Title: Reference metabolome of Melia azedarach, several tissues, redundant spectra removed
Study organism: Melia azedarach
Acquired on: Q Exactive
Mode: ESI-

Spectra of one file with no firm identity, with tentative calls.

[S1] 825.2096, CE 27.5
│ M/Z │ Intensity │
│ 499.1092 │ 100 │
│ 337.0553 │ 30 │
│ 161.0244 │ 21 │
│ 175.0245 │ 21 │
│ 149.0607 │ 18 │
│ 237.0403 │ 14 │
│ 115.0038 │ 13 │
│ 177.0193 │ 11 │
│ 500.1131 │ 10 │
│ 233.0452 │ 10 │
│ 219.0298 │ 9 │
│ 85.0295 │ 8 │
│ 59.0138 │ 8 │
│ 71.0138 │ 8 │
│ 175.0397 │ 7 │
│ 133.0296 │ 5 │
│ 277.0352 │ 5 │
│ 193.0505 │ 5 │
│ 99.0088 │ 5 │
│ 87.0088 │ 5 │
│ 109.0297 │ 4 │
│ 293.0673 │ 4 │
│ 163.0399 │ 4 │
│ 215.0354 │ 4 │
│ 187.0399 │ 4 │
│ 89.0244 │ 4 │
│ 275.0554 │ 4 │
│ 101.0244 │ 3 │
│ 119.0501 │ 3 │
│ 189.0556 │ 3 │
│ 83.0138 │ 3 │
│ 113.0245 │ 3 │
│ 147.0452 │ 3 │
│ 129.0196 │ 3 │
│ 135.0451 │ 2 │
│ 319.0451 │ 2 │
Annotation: Fragments with one fitting formula: 115.0038 C4H3O4-, 99.0088 C4H3O3-, 87.0088 C3H3O3-, 85.0295 C4H5O2-, 71.0138 C3H3O2-, 59.0138 C2H3O2-.

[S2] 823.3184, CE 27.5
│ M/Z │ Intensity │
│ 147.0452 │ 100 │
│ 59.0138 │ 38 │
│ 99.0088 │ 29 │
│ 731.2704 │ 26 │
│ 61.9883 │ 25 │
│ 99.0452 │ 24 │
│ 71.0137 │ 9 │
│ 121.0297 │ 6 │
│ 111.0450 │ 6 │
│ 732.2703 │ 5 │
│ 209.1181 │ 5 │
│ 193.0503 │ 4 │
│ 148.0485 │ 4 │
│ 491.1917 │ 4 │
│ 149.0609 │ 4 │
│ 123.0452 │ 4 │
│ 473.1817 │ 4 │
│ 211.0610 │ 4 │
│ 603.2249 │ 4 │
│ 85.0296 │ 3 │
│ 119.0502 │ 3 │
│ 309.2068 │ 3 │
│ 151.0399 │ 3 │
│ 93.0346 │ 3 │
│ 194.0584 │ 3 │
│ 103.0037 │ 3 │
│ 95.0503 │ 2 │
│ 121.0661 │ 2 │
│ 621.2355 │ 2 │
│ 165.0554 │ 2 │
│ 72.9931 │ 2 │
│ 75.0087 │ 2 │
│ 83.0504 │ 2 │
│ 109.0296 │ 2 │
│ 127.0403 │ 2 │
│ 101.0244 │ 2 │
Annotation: Ion formula probably C43H51O16-. (p = 0.63).
Peaks: 59.0138 = C2H3O2- | 71.0137 = C3H3O2- | 99.0088 = C4H3O3- | 99.0452 = C5H7O2- | 111.0450 = C6H7O2- | 121.0297 = C7H5O2- | 123.0452 = C7H7O2- | 147.0452 = C9H7O2- | 149.0609 = C9H9O2- | 193.0503 = C10H9O4- | 209.1181 = C12H17O3- | 473.1817 = C25H29O9- | 731.2704 = C40H43O13- (C3H8O3 lost)

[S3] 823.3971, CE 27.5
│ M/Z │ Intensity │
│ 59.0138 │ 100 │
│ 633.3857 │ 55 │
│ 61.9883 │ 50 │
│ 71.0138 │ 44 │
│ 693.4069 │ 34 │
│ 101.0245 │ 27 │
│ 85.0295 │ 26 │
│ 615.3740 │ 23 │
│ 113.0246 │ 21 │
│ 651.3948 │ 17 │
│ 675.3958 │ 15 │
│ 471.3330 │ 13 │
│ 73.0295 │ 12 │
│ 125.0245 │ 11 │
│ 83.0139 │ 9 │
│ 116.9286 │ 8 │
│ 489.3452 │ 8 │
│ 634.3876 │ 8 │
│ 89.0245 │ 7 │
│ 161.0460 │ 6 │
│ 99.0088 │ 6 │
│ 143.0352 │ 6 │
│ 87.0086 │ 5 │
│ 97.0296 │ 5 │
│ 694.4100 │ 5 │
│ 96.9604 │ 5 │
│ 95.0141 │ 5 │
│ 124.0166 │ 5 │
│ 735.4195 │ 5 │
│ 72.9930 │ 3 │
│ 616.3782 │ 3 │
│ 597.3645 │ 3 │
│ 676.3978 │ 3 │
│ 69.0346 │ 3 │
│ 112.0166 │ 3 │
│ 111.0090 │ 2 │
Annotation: Ion formula probably C38H63O19-. (p = 0.56).
Peaks: 59.0138 = C2H3O2- | 71.0138 = C3H3O2- | 73.0295 = C3H5O2- | 83.0139 = C4H3O2- | 85.0295 = C4H5O2- | 87.0086 = C3H3O3- | 89.0245 = C3H5O3- | 95.0141 = C5H3O2- | 97.0296 = C5H5O2- | 99.0088 = C4H3O3- | 101.0245 = C4H5O3- | 113.0246 = C5H5O3- | 125.0245 = C6H5O3- | 143.0352 = C6H7O4- | 161.0460 = C6H9O5- | 471.3330 = C26H47O7- | 489.3452 = C26H49O8- | 633.3857 = C32H57O12- | 675.3958 = C34H59O13- | 693.4069 = C34H61O14- | 735.4195 = C36H63O15- (C2O4 lost)

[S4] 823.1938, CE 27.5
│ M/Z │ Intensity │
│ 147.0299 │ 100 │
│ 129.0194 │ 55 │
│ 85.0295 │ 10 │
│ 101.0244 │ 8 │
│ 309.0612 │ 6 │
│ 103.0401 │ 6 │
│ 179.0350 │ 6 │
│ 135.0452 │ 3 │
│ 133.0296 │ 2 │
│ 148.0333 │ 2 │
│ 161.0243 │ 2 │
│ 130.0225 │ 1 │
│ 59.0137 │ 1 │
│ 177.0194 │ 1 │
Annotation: Fragments with one fitting formula: 103.0401 C4H7O3-, 101.0244 C4H5O3-, 85.0295 C4H5O2-.

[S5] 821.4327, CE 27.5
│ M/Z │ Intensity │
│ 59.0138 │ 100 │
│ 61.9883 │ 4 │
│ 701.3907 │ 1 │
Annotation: [M-H]- of C43H66O15; probably alpha-Acetyldigoxin, CC(=O)OC1CC(OC2C(O)CC(OC3C(O)CC(OC4CCC5(C)C(CCC6C5CC(O)C5(C)C(C7=CC(=O)OC7)CCC65O)C4)OC3C)OC2C)OC(C)C1O or a near isomer. Likely class: Steroids and steroid derivatives. (p = 0.90).
Peaks: 59.0138 = C2H3O2-
Candidates for C43H66O15 [M-H]-, with the chance of each: alpha-Acetyldigoxin, CC(=O)OC1CC(OC2C(O)CC(OC3C(O)CC(OC4CCC5(C)C(CCC6C5CC(O)C5(C)C(C7=CC(=O)OC7)CCC65O)C4)OC3C)OC2C)OC(C)C1O, p=49% | beta-Acetyldigoxin, CC(=O)OC1C(O)CC(OC2C(O)CC(OC3C(O)CC(OC4CCC5(C)C(CCC6C5CC(O)C5(C)C(C7=CC(=O)OC7)CCC65O)C4)OC3C)OC2C)OC1C, p=14% | 16-O-acetylgitoxin, CC(=O)OC1CC2(O)C3CCC4CC(OC5CC(O)C(OC6CC(O)C(OC7CC(O)C(O)C(C)O7)C(C)O6)C(C)O5)CCC4(C)C3CCC2(C)C1C1=CC(=O)OC1, p=6% | none of these, p=31%

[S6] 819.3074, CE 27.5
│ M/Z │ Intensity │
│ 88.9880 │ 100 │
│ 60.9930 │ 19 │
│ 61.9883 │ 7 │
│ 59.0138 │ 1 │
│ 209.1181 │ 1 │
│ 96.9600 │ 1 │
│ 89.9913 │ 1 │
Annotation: Ion formula probably C40H51O18-. (p = 0.79).
Peaks: 60.9930 = CHO3- | 88.9880 = C2HO4-

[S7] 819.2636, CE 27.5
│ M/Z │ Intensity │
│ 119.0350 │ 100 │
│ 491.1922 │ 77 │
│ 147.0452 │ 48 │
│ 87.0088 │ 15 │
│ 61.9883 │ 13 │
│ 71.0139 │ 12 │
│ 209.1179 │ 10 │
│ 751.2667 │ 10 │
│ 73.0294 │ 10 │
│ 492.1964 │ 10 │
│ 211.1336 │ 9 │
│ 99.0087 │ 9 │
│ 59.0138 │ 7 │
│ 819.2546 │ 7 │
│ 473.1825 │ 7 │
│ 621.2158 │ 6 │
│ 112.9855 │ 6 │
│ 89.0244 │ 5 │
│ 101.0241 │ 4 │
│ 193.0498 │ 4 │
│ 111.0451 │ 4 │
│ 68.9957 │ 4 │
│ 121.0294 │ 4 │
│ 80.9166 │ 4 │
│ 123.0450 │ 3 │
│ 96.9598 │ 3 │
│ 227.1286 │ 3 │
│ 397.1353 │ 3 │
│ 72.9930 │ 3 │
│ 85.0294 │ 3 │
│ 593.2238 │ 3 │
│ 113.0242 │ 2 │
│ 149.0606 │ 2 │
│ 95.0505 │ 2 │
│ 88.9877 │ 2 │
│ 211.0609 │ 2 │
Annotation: Fragments with one fitting formula: 99.0087 C4H3O3-, 87.0088 C3H3O3-, 73.0294 C3H5O2-, 71.0139 C3H3O2-, 59.0138 C2H3O2-.

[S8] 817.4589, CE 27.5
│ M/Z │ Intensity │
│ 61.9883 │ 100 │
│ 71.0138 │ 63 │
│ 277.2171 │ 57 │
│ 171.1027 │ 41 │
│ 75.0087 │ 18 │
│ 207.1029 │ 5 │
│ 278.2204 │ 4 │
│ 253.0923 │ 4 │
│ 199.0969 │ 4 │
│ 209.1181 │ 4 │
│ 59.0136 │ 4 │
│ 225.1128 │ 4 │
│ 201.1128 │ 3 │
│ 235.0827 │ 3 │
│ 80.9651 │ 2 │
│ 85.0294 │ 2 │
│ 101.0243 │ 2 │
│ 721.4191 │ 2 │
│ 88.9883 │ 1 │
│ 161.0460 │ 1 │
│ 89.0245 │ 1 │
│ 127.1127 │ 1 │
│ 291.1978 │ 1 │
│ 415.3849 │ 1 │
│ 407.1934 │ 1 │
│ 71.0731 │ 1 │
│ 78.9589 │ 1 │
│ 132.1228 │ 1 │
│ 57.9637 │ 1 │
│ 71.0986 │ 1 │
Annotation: Fragments with one fitting formula: 75.0087 C2H3O3-, 71.0138 C3H3O2-.

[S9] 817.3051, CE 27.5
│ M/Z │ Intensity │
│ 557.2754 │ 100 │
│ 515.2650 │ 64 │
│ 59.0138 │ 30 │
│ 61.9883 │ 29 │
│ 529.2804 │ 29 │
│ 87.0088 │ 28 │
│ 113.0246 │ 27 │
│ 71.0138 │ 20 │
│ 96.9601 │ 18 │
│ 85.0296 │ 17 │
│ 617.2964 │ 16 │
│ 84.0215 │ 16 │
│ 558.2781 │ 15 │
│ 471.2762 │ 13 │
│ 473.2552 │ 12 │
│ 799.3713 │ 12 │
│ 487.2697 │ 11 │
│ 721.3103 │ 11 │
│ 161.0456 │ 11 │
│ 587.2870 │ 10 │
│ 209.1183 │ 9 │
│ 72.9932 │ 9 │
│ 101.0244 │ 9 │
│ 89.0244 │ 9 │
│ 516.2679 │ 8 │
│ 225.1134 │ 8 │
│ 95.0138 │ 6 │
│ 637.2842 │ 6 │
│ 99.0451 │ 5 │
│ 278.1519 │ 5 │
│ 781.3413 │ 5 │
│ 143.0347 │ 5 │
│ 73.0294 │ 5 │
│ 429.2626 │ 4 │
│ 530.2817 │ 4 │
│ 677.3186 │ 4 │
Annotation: Ion formula probably C38H54ClO17-. (p = 0.59).
Peaks: 59.0138 = C2H3O2- | 71.0138 = C3H3O2- | 72.9932 = C2HO3- | 73.0294 = C3H5O2- | 85.0296 = C4H5O2- | 87.0088 = C3H3O3- | 89.0244 = C3H5O3- | 95.0138 = C5H3O2- | 99.0451 = C5H7O2- | 101.0244 = C4H5O3- | 113.0246 = C5H5O3- | 143.0347 = C6H7O4- | 161.0456 = C6H9O5- | 209.1183 = C12H17O3- | 225.1134 = C12H17O4- | 429.2626 = C20H42ClO7- | 471.2762 = C28H39O6- | 487.2697 = C22H44ClO9- | 721.3103 = C36H49O15- (C2H5ClO2 lost)

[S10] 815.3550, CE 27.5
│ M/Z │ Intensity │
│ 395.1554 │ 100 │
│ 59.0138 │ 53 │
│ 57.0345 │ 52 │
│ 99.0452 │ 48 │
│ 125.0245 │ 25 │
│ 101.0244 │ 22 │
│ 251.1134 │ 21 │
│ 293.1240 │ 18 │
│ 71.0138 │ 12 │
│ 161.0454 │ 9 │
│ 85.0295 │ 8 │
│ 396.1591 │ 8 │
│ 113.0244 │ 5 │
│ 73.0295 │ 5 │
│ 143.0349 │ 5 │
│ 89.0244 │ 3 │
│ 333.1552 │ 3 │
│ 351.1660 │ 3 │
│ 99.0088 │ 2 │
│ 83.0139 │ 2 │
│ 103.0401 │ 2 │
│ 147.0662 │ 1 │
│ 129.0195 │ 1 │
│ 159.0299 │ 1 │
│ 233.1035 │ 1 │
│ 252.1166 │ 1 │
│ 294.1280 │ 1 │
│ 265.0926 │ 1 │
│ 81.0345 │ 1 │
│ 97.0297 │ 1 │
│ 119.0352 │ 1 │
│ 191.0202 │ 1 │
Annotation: Fragments with one fitting formula: 125.0245 C6H5O3-, 113.0244 C5H5O3-, 101.0244 C4H5O3-, 99.0452 C5H7O2-, 85.0295 C4H5O2-, 71.0138 C3H3O2-, 59.0138 C2H3O2-, 57.0345 C3H5O-.

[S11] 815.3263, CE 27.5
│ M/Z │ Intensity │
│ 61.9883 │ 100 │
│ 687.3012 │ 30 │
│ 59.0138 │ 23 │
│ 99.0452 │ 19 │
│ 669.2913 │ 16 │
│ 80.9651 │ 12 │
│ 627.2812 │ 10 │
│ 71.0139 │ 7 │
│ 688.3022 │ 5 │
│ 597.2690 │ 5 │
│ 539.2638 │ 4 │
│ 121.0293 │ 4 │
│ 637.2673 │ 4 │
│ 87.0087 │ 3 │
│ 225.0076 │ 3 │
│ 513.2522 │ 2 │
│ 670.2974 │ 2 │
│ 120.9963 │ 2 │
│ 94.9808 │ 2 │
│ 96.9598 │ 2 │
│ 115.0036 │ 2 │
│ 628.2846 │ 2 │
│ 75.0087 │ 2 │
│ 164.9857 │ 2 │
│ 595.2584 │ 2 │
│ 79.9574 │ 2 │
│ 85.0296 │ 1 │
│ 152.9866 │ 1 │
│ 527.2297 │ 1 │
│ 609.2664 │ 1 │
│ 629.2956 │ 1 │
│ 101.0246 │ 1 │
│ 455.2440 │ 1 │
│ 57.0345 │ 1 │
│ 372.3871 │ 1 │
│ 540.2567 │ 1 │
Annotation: Fragments with one fitting formula: 99.0452 C5H7O2-, 71.0139 C3H3O2-, 59.0138 C2H3O2-.

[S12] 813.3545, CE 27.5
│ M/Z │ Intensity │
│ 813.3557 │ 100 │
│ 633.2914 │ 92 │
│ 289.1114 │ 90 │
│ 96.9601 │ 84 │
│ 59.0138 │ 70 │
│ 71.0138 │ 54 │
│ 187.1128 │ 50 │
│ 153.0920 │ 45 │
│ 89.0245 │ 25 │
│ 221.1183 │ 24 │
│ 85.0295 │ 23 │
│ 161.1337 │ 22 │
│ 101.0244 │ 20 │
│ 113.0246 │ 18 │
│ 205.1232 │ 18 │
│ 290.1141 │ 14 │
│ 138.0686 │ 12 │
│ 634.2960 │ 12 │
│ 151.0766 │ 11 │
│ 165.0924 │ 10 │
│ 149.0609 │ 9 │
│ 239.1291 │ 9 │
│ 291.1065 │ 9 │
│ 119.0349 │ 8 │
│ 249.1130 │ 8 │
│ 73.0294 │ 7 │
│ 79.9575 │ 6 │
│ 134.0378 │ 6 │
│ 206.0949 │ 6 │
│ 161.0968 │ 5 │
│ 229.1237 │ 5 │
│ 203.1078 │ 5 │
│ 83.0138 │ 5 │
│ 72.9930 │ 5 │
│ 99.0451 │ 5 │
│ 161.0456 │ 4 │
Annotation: Mass differences fit C6H12O6 to 633.2914. Fragments with one fitting formula: 161.1337 C12H17-, 113.0246 C5H5O3-, 101.0244 C4H5O3-, 89.0245 C3H5O3-, 85.0295 C4H5O2-, 83.0138 C4H3O2-, 73.0294 C3H5O2-, 72.9930 C2HO3-, 71.0138 C3H3O2-, 59.0138 C2H3O2-. Possible markers: 113.0246 (hexuronic acid or hexose fragment), 89.0245 (lactate).

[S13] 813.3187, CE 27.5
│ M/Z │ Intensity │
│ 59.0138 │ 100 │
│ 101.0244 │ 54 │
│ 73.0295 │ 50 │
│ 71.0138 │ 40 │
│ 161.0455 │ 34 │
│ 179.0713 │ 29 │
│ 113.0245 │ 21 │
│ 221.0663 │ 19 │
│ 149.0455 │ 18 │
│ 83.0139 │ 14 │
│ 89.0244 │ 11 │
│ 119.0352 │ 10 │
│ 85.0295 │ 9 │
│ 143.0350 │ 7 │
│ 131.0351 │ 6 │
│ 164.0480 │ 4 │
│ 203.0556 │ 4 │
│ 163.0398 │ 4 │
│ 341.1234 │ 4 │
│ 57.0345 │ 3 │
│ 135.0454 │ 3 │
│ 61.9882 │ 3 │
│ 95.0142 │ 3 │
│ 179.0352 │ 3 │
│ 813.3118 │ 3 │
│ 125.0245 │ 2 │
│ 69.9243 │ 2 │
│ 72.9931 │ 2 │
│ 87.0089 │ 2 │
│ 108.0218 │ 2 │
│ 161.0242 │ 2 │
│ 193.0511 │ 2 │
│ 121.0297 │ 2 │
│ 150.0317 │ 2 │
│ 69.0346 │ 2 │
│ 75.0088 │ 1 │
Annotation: Ion formula probably C38H53O19-. (p = 0.64).
Peaks: 59.0138 = C2H3O2- | 71.0138 = C3H3O2- | 73.0295 = C3H5O2- | 83.0139 = C4H3O2- | 85.0295 = C4H5O2- | 89.0244 = C3H5O3- | 101.0244 = C4H5O3- | 113.0245 = C5H5O3- | 119.0352 = C4H7O4- | 131.0351 = C5H7O4- | 143.0350 = C6H7O4- | 149.0455 = C5H9O5- | 161.0455 = C6H9O5- | 179.0713 = C10H11O3- | 221.0663 = C8H13O7- | 813.3118 = C38H53O19- precursor

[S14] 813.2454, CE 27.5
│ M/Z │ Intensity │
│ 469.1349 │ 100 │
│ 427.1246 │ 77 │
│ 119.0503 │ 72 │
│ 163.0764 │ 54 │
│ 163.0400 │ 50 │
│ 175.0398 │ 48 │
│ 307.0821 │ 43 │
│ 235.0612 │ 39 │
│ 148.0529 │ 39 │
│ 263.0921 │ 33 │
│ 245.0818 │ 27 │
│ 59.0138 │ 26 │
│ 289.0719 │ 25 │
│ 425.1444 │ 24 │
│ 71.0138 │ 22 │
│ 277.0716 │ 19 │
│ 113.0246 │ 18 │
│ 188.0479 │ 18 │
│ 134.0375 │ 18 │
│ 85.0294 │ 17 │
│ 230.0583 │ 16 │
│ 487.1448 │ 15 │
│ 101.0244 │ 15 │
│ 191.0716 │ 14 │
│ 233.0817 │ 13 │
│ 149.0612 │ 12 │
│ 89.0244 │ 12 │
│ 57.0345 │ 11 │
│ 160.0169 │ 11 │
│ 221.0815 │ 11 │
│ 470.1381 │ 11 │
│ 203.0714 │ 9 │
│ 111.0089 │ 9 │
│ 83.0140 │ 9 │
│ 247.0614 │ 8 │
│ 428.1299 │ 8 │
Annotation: Ion formula probably C36H45O21-. (p = 0.81).
Peaks: 57.0345 = C3H5O- | 59.0138 = C2H3O2- | 71.0138 = C3H3O2- | 83.0140 = C4H3O2- | 85.0294 = C4H5O2- | 89.0244 = C3H5O3- | 101.0244 = C4H5O3- | 111.0089 = C5H3O3- | 113.0246 = C5H5O3- | 119.0503 = C8H7O- | 134.0375 = C8H6O2-• | 148.0529 = C9H8O2-• | 149.0612 = C9H9O2- | 163.0400 = C9H7O3- | 163.0764 = C10H11O2- | 175.0398 = C10H7O3- | 188.0479 = C11H8O3-• | 191.0716 = C11H11O3- | 203.0714 = C12H11O3- | 230.0583 = C13H10O4-• | 233.0817 = C13H13O4- | 235.0612 = C12H11O5- | 245.0818 = C14H13O4- | 247.0614 = C13H11O5- | 277.0716 = C14H13O6- | 289.0719 = C15H13O6- | 427.1246 = C19H23O11- | 469.1349 = C21H25O12-

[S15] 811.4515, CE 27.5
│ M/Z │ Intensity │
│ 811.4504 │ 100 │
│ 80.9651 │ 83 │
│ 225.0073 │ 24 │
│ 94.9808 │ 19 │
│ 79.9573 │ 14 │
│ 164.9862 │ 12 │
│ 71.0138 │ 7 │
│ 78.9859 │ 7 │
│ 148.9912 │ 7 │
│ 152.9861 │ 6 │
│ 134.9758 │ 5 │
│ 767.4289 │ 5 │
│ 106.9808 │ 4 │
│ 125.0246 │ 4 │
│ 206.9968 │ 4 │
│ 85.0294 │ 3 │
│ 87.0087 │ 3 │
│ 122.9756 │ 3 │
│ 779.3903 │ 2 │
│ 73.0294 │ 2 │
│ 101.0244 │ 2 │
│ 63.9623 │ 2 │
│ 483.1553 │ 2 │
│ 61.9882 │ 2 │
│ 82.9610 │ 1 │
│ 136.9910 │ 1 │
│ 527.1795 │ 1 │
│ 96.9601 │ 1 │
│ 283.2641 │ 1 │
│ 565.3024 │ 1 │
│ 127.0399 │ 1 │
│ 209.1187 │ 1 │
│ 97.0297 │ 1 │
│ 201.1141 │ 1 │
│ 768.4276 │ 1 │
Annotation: Ion formula probably C39H71O15S-. (p = 0.56).
Peaks: 71.0138 = C3H3O2- | 78.9859 = CH3O2S- | 80.9651 = HO3S- | 94.9808 = CH3O3S- | 106.9808 = C2H3O3S- | 125.0246 = C6H5O3- | 134.9758 = C3H3O4S- | 148.9912 = C4H5O4S- | 152.9861 = C3H5O5S- | 164.9862 = C4H5O5S- | 206.9968 = C6H7O6S- | 225.0073 = C6H9O7S- | 767.4289 = C37H67O14S- (C2H4O lost) | 811.4504 = C39H71O15S- precursor

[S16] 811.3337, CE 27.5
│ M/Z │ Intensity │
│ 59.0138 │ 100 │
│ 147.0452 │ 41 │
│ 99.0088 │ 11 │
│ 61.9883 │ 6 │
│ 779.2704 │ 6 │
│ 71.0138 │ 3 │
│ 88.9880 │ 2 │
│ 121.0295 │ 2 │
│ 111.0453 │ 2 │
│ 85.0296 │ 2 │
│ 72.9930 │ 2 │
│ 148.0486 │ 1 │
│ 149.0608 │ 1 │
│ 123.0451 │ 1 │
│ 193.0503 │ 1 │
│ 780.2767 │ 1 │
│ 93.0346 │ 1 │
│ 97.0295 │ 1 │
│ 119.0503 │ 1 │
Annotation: Fragments with one fitting formula: 99.0088 C4H3O3-, 59.0138 C2H3O2-.
